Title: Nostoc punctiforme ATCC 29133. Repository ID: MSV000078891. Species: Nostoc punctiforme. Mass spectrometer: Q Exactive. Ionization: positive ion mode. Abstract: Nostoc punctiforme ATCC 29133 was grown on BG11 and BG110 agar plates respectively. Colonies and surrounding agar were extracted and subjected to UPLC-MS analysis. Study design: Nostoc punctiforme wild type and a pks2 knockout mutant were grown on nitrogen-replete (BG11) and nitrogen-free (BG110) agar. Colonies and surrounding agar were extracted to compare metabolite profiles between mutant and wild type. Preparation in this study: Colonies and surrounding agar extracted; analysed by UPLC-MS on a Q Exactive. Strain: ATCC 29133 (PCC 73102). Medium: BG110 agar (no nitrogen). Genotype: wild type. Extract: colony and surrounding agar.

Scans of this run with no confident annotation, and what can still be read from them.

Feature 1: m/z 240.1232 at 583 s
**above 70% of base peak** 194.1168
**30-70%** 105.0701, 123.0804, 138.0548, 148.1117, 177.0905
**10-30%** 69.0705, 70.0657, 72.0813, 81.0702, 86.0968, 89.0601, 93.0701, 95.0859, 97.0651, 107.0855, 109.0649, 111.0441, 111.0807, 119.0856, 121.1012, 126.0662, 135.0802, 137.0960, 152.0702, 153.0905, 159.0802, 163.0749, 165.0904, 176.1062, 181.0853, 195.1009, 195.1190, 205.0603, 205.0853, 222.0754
Small ions: 121.1012 C9H13+, 119.0856 C9H11+, 111.0807 C7H11O+, 111.0441 C6H7O2+, 109.0649 C7H9O+, 107.0855 C8H11+, 105.0701 C8H9+, 97.0651 C6H9O+, 95.0859 C7H11+, 93.0701 C7H9+, 89.0601 C4H9O2+, 86.0968 C5H12N+, 81.0702 C6H9+, 72.0813 C4H10N+, 70.0657 C4H8N+, 69.0705 C5H9+. Possible markers: 86.0968 (leucine or isoleucine immonium), 70.0657 (proline immonium).

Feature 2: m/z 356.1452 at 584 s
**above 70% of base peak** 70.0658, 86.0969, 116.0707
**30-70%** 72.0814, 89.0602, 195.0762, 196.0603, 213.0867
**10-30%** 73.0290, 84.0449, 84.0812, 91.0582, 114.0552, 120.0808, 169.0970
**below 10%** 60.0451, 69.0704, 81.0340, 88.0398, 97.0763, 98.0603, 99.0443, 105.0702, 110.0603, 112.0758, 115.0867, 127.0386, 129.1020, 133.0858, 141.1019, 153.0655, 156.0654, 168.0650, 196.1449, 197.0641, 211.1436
Small ions: 120.0808 C8H10N+, 116.0707 C5H10NO2+, 115.0867 C5H11N2O+, 114.0552 C5H8NO2+, 112.0758 C6H10NO+, 110.0603 C6H8NO+, 105.0702 C8H9+, 99.0443 C5H7O2+, 98.0603 C5H8NO+, 97.0763 C5H9N2+, 89.0602 C4H9O2+, 88.0398 C3H6NO2+, 86.0969 C5H12N+, 84.0812 C5H10N+, 84.0449 C4H6NO+, 81.0340 C5H5O+, 73.0290 C3H5O2+, 72.0814 C4H10N+, 70.0658 C4H8N+, 69.0704 C5H9+, 60.0451 C2H6NO+. Possible markers: 120.0808 (phenylalanine immonium), 89.0602 (polyethylene glycol unit), 86.0969 (leucine or isoleucine immonium).

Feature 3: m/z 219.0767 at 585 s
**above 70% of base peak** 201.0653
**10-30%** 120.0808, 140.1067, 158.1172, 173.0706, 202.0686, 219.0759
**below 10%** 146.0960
Small ions: 120.0808 C8H10N+. Possible markers: 120.0808 (phenylalanine immonium).

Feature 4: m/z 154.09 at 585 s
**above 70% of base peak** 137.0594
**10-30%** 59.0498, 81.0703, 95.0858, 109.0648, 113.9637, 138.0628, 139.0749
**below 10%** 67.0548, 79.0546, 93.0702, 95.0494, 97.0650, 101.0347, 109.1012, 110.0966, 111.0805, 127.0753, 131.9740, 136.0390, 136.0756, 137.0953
Not annotated.

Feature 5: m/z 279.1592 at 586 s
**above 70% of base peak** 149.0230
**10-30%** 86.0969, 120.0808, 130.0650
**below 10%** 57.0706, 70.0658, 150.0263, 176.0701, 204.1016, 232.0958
Small ions: 130.0650 C9H8N+, 120.0808 C8H10N+, 86.0969 C5H12N+, 57.0706 C4H9+. Possible markers: 130.0650 (indole methylene).

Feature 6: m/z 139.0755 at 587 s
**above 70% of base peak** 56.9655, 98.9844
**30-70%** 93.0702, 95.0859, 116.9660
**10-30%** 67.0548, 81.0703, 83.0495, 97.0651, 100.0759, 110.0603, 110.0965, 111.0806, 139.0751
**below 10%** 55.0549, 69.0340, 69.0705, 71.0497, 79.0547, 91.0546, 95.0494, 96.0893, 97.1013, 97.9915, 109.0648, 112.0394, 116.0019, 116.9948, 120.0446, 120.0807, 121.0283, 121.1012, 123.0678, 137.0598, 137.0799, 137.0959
Small ions: 111.0806 C7H11O+, 110.0603 C6H8NO+, 109.0648 C7H9O+, 97.0651 C6H9O+, 95.0859 C7H11+, 95.0494 C6H7O+, 93.0702 C7H9+, 91.0546 C7H7+, 83.0495 C5H7O+, 81.0703 C6H9+, 79.0547 C6H7+, 69.0705 C5H9+, 67.0548 C5H7+, 55.0549 C4H7+.

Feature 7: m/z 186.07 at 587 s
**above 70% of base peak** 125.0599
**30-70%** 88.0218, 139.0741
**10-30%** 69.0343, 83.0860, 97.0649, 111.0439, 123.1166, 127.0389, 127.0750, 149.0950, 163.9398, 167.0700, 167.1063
Small ions: 125.0599 C7H9O2+, 97.0649 C6H9O+, 83.0860 C6H11+, 69.0343 C4H5O+.

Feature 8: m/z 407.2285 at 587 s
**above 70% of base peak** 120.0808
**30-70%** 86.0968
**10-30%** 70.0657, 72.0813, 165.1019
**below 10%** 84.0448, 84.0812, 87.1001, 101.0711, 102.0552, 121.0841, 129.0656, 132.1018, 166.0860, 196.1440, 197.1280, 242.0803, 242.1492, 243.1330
Small ions: 120.0808 C8H10N+, 86.0968 C5H12N+, 84.0448 C4H6NO+, 72.0813 C4H10N+, 70.0657 C4H8N+. Possible markers: 120.0808 (phenylalanine immonium), 86.0968 (leucine or isoleucine immonium), 70.0657 (proline immonium).

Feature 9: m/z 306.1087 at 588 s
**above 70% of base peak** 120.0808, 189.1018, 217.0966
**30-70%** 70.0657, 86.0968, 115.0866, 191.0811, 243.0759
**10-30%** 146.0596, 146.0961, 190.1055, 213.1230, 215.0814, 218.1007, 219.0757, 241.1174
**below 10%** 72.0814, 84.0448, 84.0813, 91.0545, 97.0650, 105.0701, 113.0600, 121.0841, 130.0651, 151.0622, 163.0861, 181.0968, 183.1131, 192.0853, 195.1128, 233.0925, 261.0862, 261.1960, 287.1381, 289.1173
Small ions: 146.0961 C10H12N+, 130.0651 C9H8N+, 120.0808 C8H10N+, 115.0866 C5H11N2O+, 113.0600 C6H9O2+, 105.0701 C8H9+, 97.0650 C6H9O+, 91.0545 C7H7+, 86.0968 C5H12N+, 84.0813 C5H10N+, 84.0448 C4H6NO+, 72.0814 C4H10N+, 70.0657 C4H8N+. Possible markers: 120.0808 (phenylalanine immonium), 86.0968 (leucine or isoleucine immonium), 70.0657 (proline immonium).

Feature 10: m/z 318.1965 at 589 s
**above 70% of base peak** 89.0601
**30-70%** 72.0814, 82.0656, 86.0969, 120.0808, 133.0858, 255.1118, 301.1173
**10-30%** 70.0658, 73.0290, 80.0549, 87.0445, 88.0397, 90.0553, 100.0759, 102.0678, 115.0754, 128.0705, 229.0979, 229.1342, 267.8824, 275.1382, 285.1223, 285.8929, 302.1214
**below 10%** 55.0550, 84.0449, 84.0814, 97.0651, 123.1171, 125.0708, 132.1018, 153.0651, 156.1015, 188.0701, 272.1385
Small ions: 123.1171 C9H15+, 120.0808 C8H10N+, 115.0754 C6H11O2+, 100.0759 C5H10NO+, 97.0651 C6H9O+, 90.0553 C3H8NO2+, 89.0601 C4H9O2+, 88.0397 C3H6NO2+, 87.0445 C4H7O2+, 86.0969 C5H12N+, 84.0814 C5H10N+, 84.0449 C4H6NO+, 82.0656 C5H8N+, 73.0290 C3H5O2+, 72.0814 C4H10N+, 70.0658 C4H8N+, 55.0550 C4H7+. Possible markers: 120.0808 (phenylalanine immonium), 89.0601 (polyethylene glycol unit), 86.0969 (leucine or isoleucine immonium).

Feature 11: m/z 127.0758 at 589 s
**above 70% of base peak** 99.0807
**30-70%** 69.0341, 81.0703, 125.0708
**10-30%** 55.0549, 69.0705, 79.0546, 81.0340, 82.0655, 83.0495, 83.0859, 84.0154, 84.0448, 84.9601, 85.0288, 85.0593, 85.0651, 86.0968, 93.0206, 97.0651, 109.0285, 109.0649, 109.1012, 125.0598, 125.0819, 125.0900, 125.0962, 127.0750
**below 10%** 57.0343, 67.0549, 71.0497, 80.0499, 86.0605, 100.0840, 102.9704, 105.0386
Small ions: 125.0598 C7H9O2+, 109.0649 C7H9O+, 99.0807 C6H11O+, 97.0651 C6H9O+, 86.0605 C4H8NO+, 85.0651 C5H9O+, 85.0288 C4H5O2+, 84.0448 C4H6NO+, 83.0859 C6H11+, 83.0495 C5H7O+, 82.0655 C5H8N+, 81.0703 C6H9+, 81.0340 C5H5O+, 80.0499 C5H6N+, 79.0546 C6H7+, 71.0497 C4H7O+, 69.0705 C5H9+, 69.0341 C4H5O+, 67.0549 C5H7+, 57.0343 C3H5O+, 55.0549 C4H7+. Possible markers: 84.0448 (glutamate or glutamine fragment).

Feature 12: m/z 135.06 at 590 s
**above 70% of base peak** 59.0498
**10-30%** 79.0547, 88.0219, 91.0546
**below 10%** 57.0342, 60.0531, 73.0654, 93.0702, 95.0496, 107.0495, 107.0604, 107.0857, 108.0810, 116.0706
Small ions: 73.0654 C4H9O+, 59.0498 C3H7O+.

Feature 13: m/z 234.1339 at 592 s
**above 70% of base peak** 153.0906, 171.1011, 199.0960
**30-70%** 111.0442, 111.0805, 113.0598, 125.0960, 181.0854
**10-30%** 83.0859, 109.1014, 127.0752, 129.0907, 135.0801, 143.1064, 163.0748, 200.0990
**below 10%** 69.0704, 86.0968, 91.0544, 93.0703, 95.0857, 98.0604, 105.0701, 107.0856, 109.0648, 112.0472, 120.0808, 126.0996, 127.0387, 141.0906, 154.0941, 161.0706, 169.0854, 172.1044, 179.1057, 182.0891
Small ions: 113.0598 C6H9O2+, 111.0805 C7H11O+, 98.0604 C5H8NO+, 86.0968 C5H12N+, 83.0859 C6H11+, 69.0704 C5H9+.

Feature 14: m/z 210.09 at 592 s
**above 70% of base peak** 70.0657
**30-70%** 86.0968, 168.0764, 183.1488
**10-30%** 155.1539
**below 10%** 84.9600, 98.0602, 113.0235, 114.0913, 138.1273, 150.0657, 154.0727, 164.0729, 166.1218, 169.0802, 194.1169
Small ions: 86.0968 C5H12N+, 70.0657 C4H8N+. Possible markers: 86.0968 (leucine or isoleucine immonium), 70.0657 (proline immonium).

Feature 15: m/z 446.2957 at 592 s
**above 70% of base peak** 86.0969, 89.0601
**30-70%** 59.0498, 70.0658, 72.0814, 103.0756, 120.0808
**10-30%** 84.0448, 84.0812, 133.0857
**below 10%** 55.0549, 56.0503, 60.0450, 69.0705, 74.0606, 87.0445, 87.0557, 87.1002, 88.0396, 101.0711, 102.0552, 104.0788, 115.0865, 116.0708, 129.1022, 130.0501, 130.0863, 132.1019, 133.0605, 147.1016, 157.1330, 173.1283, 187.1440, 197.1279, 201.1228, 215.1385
Small ions: 120.0808 C8H10N+, 116.0708 C5H10NO2+, 115.0865 C5H11N2O+, 103.0756 C5H11O2+, 102.0552 C4H8NO2+, 89.0601 C4H9O2+, 87.0445 C4H7O2+, 86.0969 C5H12N+, 84.0812 C5H10N+, 84.0448 C4H6NO+, 74.0606 C3H8NO+, 72.0814 C4H10N+, 70.0658 C4H8N+, 59.0498 C3H7O+. Possible markers: 120.0808 (phenylalanine immonium), 89.0601 (polyethylene glycol unit), 86.0969 (leucine or isoleucine immonium).

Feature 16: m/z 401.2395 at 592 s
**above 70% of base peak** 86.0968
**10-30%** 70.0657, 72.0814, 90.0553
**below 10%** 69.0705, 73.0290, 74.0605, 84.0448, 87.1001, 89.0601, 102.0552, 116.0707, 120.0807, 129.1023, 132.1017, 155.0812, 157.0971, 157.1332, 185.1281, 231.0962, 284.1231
Small ions: 120.0807 C8H10N+, 116.0707 C5H10NO2+, 90.0553 C3H8NO2+, 86.0968 C5H12N+, 72.0814 C4H10N+, 70.0657 C4H8N+. Possible markers: 86.0968 (leucine or isoleucine immonium).
